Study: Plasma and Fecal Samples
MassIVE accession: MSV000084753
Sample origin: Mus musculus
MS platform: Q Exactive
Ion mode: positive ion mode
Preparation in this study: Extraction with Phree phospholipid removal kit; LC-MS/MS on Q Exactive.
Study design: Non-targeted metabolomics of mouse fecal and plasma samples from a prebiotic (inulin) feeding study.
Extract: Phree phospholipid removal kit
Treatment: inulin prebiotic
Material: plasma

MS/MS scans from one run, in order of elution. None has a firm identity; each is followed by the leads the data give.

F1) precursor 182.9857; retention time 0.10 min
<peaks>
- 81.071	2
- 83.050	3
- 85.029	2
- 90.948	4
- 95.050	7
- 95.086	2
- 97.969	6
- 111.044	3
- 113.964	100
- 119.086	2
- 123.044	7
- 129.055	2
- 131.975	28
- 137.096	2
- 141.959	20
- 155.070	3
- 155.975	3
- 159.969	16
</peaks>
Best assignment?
No annotation.

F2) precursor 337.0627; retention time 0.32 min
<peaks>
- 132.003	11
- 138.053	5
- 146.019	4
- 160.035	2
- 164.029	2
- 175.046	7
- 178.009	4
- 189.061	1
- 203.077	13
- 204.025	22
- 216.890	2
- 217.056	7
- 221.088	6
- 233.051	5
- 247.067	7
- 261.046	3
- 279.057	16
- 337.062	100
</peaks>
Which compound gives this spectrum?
Formula candidates: C16H14N2NaO3S+ (89% of fragment height).

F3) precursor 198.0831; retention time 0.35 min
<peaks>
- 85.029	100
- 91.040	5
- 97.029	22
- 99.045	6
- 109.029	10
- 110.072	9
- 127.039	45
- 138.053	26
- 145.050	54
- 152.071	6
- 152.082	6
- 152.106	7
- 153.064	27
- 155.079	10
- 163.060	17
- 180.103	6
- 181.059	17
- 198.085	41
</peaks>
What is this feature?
Small ions: 110.072 C5H8N3+.
